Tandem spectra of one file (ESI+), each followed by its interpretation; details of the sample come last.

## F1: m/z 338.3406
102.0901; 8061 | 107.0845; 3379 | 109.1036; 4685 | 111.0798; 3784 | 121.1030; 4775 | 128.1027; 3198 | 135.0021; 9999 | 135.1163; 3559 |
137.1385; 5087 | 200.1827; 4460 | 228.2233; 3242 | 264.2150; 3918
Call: The ion is C22H44NO+. This scan alone may not settle the call. Much of the strong signal is not assigned to this ion. Retention time: 8.7 min.

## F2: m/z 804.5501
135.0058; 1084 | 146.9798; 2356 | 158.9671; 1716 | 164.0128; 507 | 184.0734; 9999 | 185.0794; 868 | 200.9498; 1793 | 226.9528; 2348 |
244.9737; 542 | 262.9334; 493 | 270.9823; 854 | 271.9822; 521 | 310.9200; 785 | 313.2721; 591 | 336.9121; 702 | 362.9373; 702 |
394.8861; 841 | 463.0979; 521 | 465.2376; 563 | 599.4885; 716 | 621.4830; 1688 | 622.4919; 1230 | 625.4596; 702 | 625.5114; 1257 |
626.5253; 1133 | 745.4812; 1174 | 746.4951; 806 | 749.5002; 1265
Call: C46H79NO8P+; most likely C46H78NO8P as [M+H]+. No structure assigned. Class: Glycerophospholipids. Confidence 0.88. Retention time: 8.8 min.
Annotated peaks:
- 158.9671 = CH4O7P+
- 184.0734 = C5H15NO4P+
- 313.2721 = C19H37O3+
- 465.2376 = C25H38O6P+
- 745.4812 = C43H70O8P+ (loss of C3H9N)

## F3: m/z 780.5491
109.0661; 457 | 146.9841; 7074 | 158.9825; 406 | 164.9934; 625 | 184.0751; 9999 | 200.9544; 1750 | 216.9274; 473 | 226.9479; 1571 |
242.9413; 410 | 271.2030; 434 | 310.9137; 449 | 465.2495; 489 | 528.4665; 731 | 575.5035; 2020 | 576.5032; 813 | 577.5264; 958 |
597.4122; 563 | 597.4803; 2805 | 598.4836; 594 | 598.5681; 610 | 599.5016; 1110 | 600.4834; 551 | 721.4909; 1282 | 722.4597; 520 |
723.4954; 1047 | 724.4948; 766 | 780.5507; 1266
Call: C44H79NO8P+; most likely C44H78NO8P as [M+H]+. No structure assigned. Class: Glycerophospholipids. This scan alone may not settle the call. Confidence 0.79. Retention time: 8.8 min.
Annotated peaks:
- 109.0661 = C7H9O+
- 146.9841 = C4H4O4P+
- 158.9825 = C5H4O4P+
- 164.9934 = C4H6O5P+
- 184.0751 = C12H10NO+
- 271.2030 = C19H27O+
- 575.5035 = C37H67O4+
- 577.5264 = C34H74O4P+
- 599.5016 = C39H67O4+
- 723.4954 = C41H72O8P+ (loss of C3H7N)
- 724.4948 = C40H71NO8P+ (loss of C4H8)
- 780.5507 = precursor

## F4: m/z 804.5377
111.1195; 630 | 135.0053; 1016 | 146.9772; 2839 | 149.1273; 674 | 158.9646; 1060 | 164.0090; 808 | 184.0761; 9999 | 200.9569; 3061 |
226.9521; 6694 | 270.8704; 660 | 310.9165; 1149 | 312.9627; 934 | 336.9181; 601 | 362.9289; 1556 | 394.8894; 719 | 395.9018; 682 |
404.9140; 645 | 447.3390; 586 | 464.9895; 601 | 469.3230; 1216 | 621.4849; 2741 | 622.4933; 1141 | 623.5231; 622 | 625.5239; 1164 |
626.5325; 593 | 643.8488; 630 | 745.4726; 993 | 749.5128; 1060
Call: Best ion formula, uncertain: C42H79NO11P+. Confidence 0.57. Retention time: 8.9 min.
Annotated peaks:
- 164.0090 = C4H7NO4P+
- 184.0761 = C12H10NO+
- 623.5231 = C38H71O6+
- 626.5325 = C37H72NO6+

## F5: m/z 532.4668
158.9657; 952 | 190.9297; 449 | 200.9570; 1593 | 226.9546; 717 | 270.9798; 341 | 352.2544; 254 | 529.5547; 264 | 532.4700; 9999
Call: The ion is C32H63NNaO3+. Another ion of the same compound would help confirm this. Retention time: 8.9 min.

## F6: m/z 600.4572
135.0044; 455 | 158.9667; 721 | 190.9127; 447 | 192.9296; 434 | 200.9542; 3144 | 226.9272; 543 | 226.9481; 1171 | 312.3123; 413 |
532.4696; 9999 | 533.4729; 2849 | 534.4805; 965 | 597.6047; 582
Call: Best ion formula, uncertain: C35H63NNaO5+. Another ion of the same compound would help confirm this. Confidence 0.51. Retention time: 8.9 min.
Annotated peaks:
- 135.0044 = C5H4NaO3+

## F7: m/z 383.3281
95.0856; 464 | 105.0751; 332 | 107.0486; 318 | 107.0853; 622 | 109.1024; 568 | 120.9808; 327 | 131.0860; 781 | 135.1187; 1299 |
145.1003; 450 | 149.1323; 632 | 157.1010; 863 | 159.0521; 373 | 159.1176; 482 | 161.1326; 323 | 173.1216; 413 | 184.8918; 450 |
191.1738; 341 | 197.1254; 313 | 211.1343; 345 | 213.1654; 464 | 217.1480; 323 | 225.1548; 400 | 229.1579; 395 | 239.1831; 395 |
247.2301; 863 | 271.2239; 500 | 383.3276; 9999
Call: The ion is C27H43O+. This scan alone may not settle the call. Retention time: 9.1 min.

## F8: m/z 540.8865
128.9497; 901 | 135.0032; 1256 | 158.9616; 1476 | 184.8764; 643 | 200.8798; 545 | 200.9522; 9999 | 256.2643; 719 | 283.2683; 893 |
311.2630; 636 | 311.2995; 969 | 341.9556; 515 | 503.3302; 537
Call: Reads as inorganic or metal-containing ion. Confidence 0.80. Retention time: 9.1 min.

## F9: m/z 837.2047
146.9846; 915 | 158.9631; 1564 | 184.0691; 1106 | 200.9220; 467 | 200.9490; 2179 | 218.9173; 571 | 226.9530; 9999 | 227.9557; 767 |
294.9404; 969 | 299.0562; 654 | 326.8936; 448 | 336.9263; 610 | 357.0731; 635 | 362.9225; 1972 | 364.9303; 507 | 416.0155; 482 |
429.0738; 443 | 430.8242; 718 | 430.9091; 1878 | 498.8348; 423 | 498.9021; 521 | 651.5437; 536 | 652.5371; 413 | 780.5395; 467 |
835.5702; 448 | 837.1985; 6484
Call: Reads as siloxane background ion. This scan alone may not settle the call. Confidence 0.93. Retention time: 9.1 min.

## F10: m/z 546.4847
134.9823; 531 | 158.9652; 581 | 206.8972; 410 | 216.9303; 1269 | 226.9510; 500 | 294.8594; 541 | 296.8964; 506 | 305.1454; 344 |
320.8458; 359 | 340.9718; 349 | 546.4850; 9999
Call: Best ion formula, uncertain: C35H64NO3+. This scan alone may not settle the call. Retention time: 9.2 min.

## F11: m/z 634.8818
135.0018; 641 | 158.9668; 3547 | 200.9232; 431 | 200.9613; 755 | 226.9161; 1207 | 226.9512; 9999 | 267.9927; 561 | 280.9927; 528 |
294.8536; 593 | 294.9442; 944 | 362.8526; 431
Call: Reads as inorganic or metal-containing ion. Confidence 0.80. Retention time: 9.2 min.

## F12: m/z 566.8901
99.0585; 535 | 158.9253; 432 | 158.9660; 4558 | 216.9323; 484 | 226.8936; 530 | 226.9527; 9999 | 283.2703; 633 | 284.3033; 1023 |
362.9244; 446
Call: Probably not a sample metabolite as such: salt cluster ion, C8O8F12Na5+. Confidence 0.86. Retention time: 9.2 min.

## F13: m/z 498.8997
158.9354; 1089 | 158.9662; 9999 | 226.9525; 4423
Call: Reads as inorganic or metal-containing ion. This scan alone may not settle the call. Confidence 0.78. Retention time: 9.3 min.

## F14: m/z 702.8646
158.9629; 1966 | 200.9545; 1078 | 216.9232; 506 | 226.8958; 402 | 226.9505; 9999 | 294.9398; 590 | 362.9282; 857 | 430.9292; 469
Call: Probably not a sample metabolite as such: salt cluster ion, C10O10F15Na6+. Confidence 0.64. Retention time: 9.3 min.

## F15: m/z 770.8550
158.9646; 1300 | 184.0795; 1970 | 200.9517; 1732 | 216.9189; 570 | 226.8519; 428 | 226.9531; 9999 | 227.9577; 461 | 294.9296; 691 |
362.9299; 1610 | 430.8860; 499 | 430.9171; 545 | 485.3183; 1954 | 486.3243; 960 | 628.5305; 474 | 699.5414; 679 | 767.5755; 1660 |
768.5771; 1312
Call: Probably not a sample metabolite as such: salt cluster ion, C11H7O18F6Na10+. This scan alone may not settle the call. Confidence 0.88. Retention time: 9.3 min.

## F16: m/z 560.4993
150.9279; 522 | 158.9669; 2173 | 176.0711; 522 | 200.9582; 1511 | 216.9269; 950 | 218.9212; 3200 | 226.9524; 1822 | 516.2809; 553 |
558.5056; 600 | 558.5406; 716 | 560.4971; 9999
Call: Reads as inorganic or metal-containing ion. Confidence 0.80. Retention time: 9.4 min.

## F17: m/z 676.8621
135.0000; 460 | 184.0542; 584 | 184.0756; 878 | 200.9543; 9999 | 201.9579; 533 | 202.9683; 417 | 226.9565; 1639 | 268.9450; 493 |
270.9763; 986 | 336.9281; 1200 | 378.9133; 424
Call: Reads as inorganic or metal-containing ion. Confidence 0.80. Retention time: 9.4 min.

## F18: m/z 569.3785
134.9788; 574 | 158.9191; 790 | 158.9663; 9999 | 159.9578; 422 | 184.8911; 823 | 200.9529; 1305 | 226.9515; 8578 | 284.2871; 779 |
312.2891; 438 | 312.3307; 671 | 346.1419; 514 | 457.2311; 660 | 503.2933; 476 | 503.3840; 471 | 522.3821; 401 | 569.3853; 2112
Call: The ion is C33H54NaO6+. Another ion of the same compound would help confirm this. Much of the strong signal is not assigned to this ion. Retention time: 9.4 min.

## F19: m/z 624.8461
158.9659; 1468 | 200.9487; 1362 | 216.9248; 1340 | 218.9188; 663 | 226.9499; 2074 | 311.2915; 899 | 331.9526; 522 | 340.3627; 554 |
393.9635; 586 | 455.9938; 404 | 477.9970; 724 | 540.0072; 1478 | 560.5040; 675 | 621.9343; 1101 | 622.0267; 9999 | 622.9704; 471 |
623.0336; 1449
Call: Reads as inorganic or metal-containing ion. This scan alone may not settle the call. Confidence 0.78. Retention time: 9.4 min.

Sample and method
Source given for the study: animalia
Acquired on: maXis
Preparation in this study: Bile extracts, positive mode LC-MS/MS on a Bruker maXis instrument.
Material: bile
Method: positive mode LC-MS/MS, maXis
Project: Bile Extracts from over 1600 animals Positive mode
